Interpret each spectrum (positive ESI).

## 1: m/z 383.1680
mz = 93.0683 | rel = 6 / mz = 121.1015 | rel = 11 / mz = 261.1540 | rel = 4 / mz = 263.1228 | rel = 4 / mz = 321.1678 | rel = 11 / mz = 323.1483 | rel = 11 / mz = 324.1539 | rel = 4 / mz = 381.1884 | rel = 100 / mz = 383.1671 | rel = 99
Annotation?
C17H28NaO8+; most likely C17H28O8 as [M+Na]+. No structure assigned. Eluted at 280 s.

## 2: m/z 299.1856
mz = 79.0557 | rel = 31 / mz = 81.0687 | rel = 5 | ion = C6H9+ / mz = 93.0699 | rel = 19 | ion = C7H9+ / mz = 105.0703 | rel = 15 | ion = C8H9+ / mz = 107.0828 | rel = 5 / mz = 113.0962 | rel = 6 | ion = C7H13O+ / mz = 115.0566 | rel = 5 / mz = 119.0845 | rel = 8 | ion = C9H11+ / mz = 121.1004 | rel = 100 | ion = C9H13+ / mz = 122.1036 | rel = 10 / mz = 125.0975 | rel = 15 / mz = 126.0987 | rel = 6 / mz = 133.1014 | rel = 13 / mz = 139.1167 | rel = 8 / mz = 148.0974 | rel = 6 / mz = 159.1204 | rel = 5 / mz = 161.1329 | rel = 65 | ion = C12H17+ / mz = 162.1390 | rel = 9 / mz = 177.1331 | rel = 8 / mz = 179.1417 | rel = 26 | ion = C12H19O+ / mz = 184.1113 | rel = 7 / mz = 197.1596 | rel = 11 / mz = 218.2165 | rel = 6 / mz = 233.0431 | rel = 5 / mz = 239.1661 | rel = 22 / mz = 283.1728 | rel = 8 / mz = 297.1624 | rel = 8 / mz = 299.1869 | rel = 5 | ion = C16H27O5+ (precursor)
Which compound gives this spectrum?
Ion formula probably C16H27O5+. Eluted at 281 s.
Possible structures for C16H26O5 [M+H]+ (probability): COC1OC(OC(C)=O)C23OCCC2C(C)CCC3C1C (20%) | CC(=O)OCCCC(=O)C1(C)CC(OC(C)=O)CC1(C)C (12%) | not listed (68%)

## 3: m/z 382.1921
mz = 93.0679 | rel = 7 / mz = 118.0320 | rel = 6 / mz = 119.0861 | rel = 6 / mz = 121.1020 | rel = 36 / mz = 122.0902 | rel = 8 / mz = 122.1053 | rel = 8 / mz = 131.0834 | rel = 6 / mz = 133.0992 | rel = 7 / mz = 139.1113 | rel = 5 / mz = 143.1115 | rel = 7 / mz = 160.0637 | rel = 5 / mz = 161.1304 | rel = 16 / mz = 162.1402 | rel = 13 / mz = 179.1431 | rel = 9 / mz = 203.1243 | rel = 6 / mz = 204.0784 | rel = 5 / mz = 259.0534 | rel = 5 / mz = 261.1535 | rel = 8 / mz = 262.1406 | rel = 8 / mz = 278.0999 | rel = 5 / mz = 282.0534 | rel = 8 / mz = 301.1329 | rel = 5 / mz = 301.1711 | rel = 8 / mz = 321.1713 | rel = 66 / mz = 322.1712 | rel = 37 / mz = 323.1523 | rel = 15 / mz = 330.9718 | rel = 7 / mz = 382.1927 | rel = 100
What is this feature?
Ion formula probably C18H30NaO7+. The selected precursor is its M+1 isotope peak. Eluted at 282 s.

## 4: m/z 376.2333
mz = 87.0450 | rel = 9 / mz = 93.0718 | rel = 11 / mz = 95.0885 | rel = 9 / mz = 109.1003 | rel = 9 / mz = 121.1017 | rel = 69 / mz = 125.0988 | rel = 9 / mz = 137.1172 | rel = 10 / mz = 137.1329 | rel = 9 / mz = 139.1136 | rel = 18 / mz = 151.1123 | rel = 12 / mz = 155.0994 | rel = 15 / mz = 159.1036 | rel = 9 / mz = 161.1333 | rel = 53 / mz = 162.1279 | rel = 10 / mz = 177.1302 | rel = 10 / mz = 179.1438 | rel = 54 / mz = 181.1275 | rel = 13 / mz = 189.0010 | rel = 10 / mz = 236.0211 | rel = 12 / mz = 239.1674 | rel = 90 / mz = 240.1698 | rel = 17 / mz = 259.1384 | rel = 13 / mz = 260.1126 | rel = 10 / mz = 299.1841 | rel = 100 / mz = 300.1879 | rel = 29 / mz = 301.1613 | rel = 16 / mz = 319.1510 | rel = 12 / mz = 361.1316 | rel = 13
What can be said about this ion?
The ion is C18H34NO7+. This scan alone may not settle the call. Eluted at 282 s.

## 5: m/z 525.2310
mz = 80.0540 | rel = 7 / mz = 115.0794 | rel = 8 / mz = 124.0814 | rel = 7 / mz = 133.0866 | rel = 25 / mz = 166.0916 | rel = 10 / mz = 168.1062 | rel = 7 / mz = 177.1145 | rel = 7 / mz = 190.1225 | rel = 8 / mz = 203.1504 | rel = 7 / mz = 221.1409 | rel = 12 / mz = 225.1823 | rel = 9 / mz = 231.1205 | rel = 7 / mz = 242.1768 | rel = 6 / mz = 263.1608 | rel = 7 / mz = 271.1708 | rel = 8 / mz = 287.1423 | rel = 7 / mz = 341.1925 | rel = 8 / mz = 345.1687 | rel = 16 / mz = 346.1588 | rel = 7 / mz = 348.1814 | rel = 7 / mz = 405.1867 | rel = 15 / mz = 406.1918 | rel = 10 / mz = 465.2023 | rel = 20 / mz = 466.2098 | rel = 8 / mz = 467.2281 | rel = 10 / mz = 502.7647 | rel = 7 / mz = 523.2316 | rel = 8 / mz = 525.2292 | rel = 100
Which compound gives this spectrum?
Ion formula probably C24H38NaO11+. This scan alone may not settle the call. Eluted at 283 s.

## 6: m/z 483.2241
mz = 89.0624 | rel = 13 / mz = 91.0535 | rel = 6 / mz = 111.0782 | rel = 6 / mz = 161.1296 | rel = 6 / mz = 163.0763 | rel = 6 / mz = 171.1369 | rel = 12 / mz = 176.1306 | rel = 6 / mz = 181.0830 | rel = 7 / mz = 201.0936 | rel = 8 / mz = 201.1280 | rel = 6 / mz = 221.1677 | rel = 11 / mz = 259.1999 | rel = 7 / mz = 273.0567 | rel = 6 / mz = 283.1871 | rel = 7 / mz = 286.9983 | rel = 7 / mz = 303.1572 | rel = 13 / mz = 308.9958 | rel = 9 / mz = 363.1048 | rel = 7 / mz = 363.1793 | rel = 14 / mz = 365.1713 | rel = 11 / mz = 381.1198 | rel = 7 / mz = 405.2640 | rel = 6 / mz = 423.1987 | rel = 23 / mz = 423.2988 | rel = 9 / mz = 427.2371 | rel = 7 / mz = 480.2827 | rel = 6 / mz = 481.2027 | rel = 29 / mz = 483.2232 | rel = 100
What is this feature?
Small ions: 91.0535 C7H7+. Often a marker: 91.0535 (benzyl or tropylium); isomers are possible. Eluted at 284 s.

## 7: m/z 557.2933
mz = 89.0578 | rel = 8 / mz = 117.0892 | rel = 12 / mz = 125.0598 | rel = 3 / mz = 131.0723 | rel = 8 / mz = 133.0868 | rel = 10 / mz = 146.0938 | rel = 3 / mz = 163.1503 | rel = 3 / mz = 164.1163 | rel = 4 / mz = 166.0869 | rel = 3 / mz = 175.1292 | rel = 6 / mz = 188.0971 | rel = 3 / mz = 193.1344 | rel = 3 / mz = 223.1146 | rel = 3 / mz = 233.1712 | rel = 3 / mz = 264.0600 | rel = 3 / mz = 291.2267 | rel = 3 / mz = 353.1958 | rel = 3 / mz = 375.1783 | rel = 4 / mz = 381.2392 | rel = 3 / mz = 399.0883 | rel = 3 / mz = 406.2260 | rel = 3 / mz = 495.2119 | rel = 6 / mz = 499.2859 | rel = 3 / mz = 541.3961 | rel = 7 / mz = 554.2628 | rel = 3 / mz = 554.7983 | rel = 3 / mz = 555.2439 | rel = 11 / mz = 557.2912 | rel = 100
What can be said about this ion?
Small ions: 166.0869 C9H12NO2+, 125.0598 C7H9O2+. Eluted at 286 s.

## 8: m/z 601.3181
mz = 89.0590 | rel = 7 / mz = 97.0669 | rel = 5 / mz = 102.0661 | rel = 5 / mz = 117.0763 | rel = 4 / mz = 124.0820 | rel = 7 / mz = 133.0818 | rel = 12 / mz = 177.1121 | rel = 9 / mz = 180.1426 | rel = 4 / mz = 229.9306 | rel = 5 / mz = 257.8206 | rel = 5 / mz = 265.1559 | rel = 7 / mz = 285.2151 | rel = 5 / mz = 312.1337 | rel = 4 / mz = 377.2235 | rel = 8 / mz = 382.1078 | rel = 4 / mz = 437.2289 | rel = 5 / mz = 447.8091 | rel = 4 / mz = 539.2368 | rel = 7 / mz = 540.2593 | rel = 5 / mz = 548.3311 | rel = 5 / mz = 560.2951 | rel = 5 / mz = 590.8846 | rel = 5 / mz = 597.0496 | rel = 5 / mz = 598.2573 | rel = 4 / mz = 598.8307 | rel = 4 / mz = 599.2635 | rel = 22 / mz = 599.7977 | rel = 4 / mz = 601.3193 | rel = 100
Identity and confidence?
Ion formula probably C30H49O12+. The call may need more than this one scan. Eluted at 286 s.

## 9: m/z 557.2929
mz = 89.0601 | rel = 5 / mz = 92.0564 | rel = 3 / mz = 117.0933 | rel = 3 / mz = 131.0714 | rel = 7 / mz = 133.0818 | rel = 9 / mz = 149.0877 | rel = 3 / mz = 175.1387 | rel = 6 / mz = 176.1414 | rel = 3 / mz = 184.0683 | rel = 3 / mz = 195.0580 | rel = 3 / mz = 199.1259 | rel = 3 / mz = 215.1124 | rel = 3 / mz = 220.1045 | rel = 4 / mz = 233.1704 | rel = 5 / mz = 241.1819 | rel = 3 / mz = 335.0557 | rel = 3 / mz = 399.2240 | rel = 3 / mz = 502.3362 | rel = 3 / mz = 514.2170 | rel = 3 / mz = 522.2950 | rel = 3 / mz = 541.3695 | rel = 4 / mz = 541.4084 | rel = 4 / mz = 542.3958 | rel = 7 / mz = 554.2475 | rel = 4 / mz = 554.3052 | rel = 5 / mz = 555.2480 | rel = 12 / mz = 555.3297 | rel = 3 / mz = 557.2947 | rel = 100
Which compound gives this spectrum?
Small ions: 89.0601 C4H9O2+. Often a marker: 89.0601 (polyethylene glycol unit); isomers are possible. Eluted at 287 s.

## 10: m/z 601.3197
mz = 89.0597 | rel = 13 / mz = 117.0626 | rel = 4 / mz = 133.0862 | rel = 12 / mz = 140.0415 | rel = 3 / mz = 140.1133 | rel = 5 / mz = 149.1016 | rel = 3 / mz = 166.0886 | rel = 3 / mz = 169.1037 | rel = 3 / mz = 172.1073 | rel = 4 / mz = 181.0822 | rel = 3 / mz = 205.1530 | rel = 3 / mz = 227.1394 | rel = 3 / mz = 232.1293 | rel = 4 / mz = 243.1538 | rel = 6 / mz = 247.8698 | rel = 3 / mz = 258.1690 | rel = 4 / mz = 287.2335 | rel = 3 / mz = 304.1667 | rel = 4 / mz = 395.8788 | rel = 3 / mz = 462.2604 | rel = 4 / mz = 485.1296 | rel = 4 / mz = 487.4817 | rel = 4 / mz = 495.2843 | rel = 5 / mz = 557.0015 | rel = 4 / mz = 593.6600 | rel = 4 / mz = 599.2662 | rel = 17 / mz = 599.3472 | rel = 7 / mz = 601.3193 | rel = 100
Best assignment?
Small ions: 172.1073 C7H14N3O2+, 89.0597 C4H9O2+. Often a marker: 89.0597 (polyethylene glycol unit); isomers are possible. Eluted at 287 s.

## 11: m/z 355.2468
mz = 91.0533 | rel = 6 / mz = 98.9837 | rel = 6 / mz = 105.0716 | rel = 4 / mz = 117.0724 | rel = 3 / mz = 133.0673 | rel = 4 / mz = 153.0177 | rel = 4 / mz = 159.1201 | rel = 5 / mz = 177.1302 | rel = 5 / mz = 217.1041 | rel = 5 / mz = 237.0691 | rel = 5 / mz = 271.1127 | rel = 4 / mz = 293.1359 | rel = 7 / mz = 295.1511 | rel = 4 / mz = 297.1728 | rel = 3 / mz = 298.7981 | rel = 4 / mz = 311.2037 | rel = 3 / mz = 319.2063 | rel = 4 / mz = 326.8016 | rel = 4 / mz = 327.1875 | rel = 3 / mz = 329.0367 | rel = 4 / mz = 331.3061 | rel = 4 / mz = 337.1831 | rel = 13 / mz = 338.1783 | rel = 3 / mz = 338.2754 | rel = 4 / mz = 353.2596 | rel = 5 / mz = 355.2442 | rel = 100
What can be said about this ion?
Ion formula probably C18H36NaO5+. Another ion of the same compound would help confirm this. Eluted at 287 s.

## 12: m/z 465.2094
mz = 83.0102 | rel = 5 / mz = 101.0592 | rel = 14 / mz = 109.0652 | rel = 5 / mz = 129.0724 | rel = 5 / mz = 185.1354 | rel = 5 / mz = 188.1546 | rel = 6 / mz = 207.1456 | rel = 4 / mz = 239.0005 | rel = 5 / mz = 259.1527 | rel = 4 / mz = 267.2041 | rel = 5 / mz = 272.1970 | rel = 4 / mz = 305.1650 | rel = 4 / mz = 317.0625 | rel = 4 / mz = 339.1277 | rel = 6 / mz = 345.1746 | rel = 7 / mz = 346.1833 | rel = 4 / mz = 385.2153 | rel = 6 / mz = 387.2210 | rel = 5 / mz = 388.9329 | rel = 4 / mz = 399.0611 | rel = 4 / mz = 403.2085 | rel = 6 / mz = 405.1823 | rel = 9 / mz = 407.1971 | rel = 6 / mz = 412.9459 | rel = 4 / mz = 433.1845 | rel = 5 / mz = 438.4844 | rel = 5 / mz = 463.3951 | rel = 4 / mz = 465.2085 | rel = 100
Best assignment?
Ion formula probably C22H34NaO9+. This scan alone may not settle the call. Eluted at 289 s.

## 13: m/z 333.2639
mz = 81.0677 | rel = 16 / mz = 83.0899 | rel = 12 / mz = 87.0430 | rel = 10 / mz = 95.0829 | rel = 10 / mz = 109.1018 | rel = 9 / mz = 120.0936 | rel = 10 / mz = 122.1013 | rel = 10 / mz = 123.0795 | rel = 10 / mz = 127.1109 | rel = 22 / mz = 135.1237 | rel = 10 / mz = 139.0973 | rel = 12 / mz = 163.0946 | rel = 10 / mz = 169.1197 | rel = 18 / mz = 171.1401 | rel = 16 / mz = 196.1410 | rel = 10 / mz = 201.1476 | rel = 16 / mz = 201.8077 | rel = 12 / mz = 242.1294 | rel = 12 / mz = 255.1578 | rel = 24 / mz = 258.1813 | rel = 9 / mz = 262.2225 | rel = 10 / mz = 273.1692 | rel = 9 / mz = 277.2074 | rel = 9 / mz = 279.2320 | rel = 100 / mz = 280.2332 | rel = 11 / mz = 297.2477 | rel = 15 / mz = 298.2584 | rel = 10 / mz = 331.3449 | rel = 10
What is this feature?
Ion formula probably C18H37O5+. Eluted at 289 s.

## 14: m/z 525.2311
mz = 95.0851 | rel = 2 | ion = C7H11+ / mz = 105.0709 | rel = 3 / mz = 107.0908 | rel = 3 / mz = 112.8798 | rel = 2 / mz = 117.0734 | rel = 3 / mz = 143.0877 | rel = 4 / mz = 145.1016 | rel = 10 | ion = C11H13+ / mz = 175.1106 | rel = 2 | ion = C12H15O+ / mz = 185.1313 | rel = 3 | ion = C14H17+ / mz = 203.1414 | rel = 11 / mz = 215.1676 | rel = 2 / mz = 225.1246 | rel = 4 | ion = C14H18NaO+ / mz = 241.1830 | rel = 4 / mz = 285.1530 | rel = 3 | ion = C11H25O8+ / mz = 324.9411 | rel = 2 / mz = 345.1655 | rel = 7 | ion = C18H26NaO5+ / mz = 348.2455 | rel = 2 / mz = 365.1969 | rel = 3 | ion = C20H29O6+ / mz = 405.1929 | rel = 7 / mz = 406.1963 | rel = 3 / mz = 407.2076 | rel = 3 | ion = C22H31O7+ / mz = 414.1926 | rel = 2 / mz = 434.1905 | rel = 3 / mz = 465.2095 | rel = 23 | ion = C22H34NaO9+ / mz = 466.2170 | rel = 4 / mz = 469.9214 | rel = 2 / mz = 523.2059 | rel = 3 / mz = 525.2319 | rel = 100 | ion = C24H38NaO11+ (precursor)
What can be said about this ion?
Ion formula probably C24H38NaO11+. Eluted at 290 s.

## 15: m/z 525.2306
mz = 95.0481 | rel = 2 | ion = C6H7O+ / mz = 117.0684 | rel = 2 / mz = 118.0696 | rel = 3 / mz = 119.0844 | rel = 2 | ion = C9H11+ / mz = 123.0801 | rel = 3 | ion = C8H11O+ / mz = 143.0813 | rel = 2 / mz = 145.0998 | rel = 5 / mz = 159.1147 | rel = 3 / mz = 188.1175 | rel = 2 / mz = 194.0936 | rel = 3 | ion = C11H14O3+• / mz = 201.8781 | rel = 2 / mz = 203.1405 | rel = 5 | ion = C12H20NaO+ / mz = 204.1459 | rel = 3 / mz = 221.1093 | rel = 2 / mz = 241.1780 | rel = 8 / mz = 285.1517 | rel = 5 / mz = 286.1560 | rel = 4 | ion = C18H22O3+• / mz = 345.1698 | rel = 5 / mz = 355.8243 | rel = 2 / mz = 357.1852 | rel = 2 / mz = 405.1863 | rel = 9 | ion = C20H30NaO7+ / mz = 407.1809 | rel = 2 / mz = 442.2906 | rel = 2 / mz = 457.6889 | rel = 2 / mz = 465.2136 | rel = 17 | ion = C24H33O9+ / mz = 466.2071 | rel = 2 / mz = 469.2378 | rel = 3 | ion = C22H38NaO9+ / mz = 525.2296 | rel = 100 | ion = C24H38NaO11+ (precursor)
What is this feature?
Ion formula probably C24H38NaO11+. Eluted at 291 s.

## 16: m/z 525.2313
mz = 89.0601 | rel = 4 | ion = C4H9O2+ / mz = 105.0681 | rel = 3 / mz = 117.0658 | rel = 3 / mz = 120.0923 | rel = 3 | ion = C9H12+• / mz = 133.0645 | rel = 3 | ion = C9H9O+ / mz = 133.0984 | rel = 4 / mz = 135.0809 | rel = 3 | ion = C9H11O+ / mz = 144.0918 | rel = 4 / mz = 145.1008 | rel = 9 | ion = C11H13+ / mz = 165.1026 | rel = 3 / mz = 199.1287 | rel = 5 / mz = 203.1437 | rel = 5 | ion = C14H19O+ / mz = 225.1254 | rel = 6 | ion = C14H18NaO+ / mz = 241.1839 | rel = 3 / mz = 285.1447 | rel = 4 | ion = C16H22NaO3+ / mz = 345.1691 | rel = 5 / mz = 346.1631 | rel = 2 | ion = C16H26O8+• / mz = 363.1894 | rel = 3 / mz = 405.1870 | rel = 12 | ion = C20H30NaO7+ / mz = 407.2056 | rel = 4 / mz = 465.2107 | rel = 16 / mz = 466.2155 | rel = 3 / mz = 467.2224 | rel = 5 | ion = C22H36NaO9+ / mz = 471.3261 | rel = 3 / mz = 488.2499 | rel = 3 / mz = 503.6813 | rel = 3 / mz = 522.4208 | rel = 3 / mz = 525.2304 | rel = 100 | ion = C24H38NaO11+ (precursor)
Identity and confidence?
Ion formula probably C24H38NaO11+. Eluted at 292 s.

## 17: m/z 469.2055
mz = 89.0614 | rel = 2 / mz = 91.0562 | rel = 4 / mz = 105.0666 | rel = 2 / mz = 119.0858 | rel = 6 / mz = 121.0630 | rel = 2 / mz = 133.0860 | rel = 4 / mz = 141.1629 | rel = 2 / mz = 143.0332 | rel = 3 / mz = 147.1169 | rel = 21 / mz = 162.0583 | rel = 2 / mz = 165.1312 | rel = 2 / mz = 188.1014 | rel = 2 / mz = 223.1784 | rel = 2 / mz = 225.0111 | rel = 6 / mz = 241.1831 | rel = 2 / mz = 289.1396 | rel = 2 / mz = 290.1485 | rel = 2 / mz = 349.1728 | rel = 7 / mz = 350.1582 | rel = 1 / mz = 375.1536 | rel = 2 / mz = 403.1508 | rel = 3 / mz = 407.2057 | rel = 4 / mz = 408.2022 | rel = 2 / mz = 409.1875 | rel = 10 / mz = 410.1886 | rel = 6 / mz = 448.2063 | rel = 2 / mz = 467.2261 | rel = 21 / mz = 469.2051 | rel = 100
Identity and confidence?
Ion formula probably C21H34NaO10+. This scan alone may not settle the call. Eluted at 293 s.

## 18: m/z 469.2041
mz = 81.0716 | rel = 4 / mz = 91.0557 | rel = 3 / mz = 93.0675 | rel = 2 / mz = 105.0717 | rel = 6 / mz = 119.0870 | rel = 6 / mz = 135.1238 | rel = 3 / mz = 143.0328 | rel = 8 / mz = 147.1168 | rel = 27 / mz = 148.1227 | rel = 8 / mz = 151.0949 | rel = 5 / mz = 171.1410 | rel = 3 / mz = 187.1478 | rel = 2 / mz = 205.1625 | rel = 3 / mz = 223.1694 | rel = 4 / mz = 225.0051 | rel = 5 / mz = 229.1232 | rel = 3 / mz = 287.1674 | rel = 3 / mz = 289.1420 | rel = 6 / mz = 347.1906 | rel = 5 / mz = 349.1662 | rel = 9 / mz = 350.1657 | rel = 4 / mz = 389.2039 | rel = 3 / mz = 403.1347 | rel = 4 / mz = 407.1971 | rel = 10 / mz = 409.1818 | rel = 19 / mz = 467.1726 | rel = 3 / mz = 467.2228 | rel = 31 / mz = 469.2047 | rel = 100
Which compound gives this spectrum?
Ion formula probably C21H34NaO10+. This scan alone may not settle the call. Eluted at 294 s.

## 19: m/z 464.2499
mz = 83.0857 | rel = 5 | ion = C6H11+ / mz = 91.0558 | rel = 9 / mz = 107.0851 | rel = 5 | ion = C8H11+ / mz = 119.0866 | rel = 24 / mz = 120.0882 | rel = 6 / mz = 133.0816 | rel = 4 / mz = 145.1031 | rel = 5 / mz = 147.1170 | rel = 100 | ion = C11H15+ / mz = 148.1207 | rel = 12 / mz = 187.1473 | rel = 9 | ion = C14H19+ / mz = 205.1590 | rel = 9 | ion = C14H21O+ / mz = 207.1405 | rel = 18 / mz = 221.1941 | rel = 5 / mz = 265.1796 | rel = 8 | ion = C16H25O3+ / mz = 267.2013 | rel = 5 / mz = 325.1991 | rel = 11 | ion = C18H29O5+ / mz = 347.1843 | rel = 13 | ion = C20H27O5+ / mz = 387.2017 | rel = 45 | ion = C19H31O8+ / mz = 388.2018 | rel = 13 / mz = 392.1523 | rel = 5 | ion = C16H26NO10+ / mz = 407.2169 | rel = 4 / mz = 408.2219 | rel = 5 | ion = C18H34NO9+ / mz = 409.1619 | rel = 5 / mz = 410.1573 | rel = 5 / mz = 414.1642 | rel = 5 / mz = 418.1547 | rel = 6 / mz = 419.1411 | rel = 5 / mz = 462.2556 | rel = 5
Annotation?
C21H38NO10+; most likely C21H34O10 as [M+NH4]+. No structure assigned. This scan alone may not settle the call. Eluted at 294 s.

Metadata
Organism or sample type: Homo sapiens
Acquired on: maXis impact HD
Preparation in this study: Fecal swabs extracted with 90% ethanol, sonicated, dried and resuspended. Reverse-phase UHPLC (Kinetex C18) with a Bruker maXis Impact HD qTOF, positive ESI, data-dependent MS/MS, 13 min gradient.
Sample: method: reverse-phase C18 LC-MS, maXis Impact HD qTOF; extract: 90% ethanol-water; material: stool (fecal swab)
Study: American Gut Phase 1 - Metabolomics
